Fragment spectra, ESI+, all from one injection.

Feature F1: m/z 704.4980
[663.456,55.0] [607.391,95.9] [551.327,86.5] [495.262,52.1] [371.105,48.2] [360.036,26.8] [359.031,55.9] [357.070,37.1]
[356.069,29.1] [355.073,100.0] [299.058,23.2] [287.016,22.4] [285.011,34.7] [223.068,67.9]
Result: Reads as siloxane background ion. This scan alone may not settle the call. Retention 8.5 min.

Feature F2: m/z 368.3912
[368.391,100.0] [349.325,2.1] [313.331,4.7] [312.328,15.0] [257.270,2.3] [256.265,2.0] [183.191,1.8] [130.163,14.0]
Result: Ion formula C24H50NO+; adduct and structure open. This scan alone may not settle the call. Retention 8.9 min.

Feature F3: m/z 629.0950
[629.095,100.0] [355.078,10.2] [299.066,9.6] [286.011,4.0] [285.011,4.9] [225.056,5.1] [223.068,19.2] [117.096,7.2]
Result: Reads as siloxane background ion. This scan alone may not settle the call. Retention 9.1 min.

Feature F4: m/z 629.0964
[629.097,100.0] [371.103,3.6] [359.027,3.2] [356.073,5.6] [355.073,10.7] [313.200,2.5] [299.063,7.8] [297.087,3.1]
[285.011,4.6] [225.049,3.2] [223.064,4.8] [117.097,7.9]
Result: Reads as siloxane background ion. This scan alone may not settle the call. Retention 9.1 min.

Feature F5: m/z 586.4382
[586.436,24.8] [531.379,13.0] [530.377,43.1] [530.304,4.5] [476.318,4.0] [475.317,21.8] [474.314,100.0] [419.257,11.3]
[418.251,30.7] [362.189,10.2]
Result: Ion C36H61NO3P+, likely [M+H]+ of C36H60NO3P; structure open. Likely class: Benzene and substituted derivatives. Retention 9.3 min.
Ranked candidates for C36H60NO3P [M+H]+: CCCCN(CCCC)P(=O)(Oc1ccc(C(C)(C)C)cc1C(C)(C)C)Oc1ccc(C(C)(C)C)cc1C(C)(C)C (in silico), p=11%; CC(C)(C)c1cc(C(C)(C)C)c(OP(N)(=O)Oc2c(C(C)(C)C)cc(C(C)(C)C)cc2C(C)(C)C)c(C(C)(C)C)c1 (in silico), p=3%; none of these, p=86%
Peaks: 362.189: C20H29NO3P+; 418.251: C24H37NO3P+ (C12H24 lost); 474.314: C28H45NO3P+ (C8H16 lost); 530.377: C32H53NO3P+ (C4H8 lost); 586.436: C36H61NO3P+ (precursor)

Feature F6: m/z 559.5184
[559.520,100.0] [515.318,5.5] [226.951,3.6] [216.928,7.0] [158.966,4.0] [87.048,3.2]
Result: Reads as inorganic or metal-containing ion. This scan alone may not settle the call. Retention 9.6 min.

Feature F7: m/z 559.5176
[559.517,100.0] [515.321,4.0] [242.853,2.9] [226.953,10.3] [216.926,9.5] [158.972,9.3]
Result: Reads as inorganic or metal-containing ion. This scan alone may not settle the call. Retention 9.6 min.

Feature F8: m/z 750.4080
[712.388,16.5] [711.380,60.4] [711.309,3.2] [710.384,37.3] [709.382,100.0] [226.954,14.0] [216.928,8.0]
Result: Ranked ion formulas (unconfirmed): C39H60NO13+ (score 0.18, explains 77%). Retention 9.6 min.

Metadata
Organism or sample type: Staphylococcus aureus
MS platform: maXis
Preparation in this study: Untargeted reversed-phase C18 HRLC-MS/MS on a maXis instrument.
Medium: CA-MHB
Method: RP-C18 untargeted HRLC-MS/MS, maXis
Title: UCSD U01 iARM Set01 COM01 CA-MHB Metabolomics Untargeted RP-C18
Tags: UCSD U01
MassIVE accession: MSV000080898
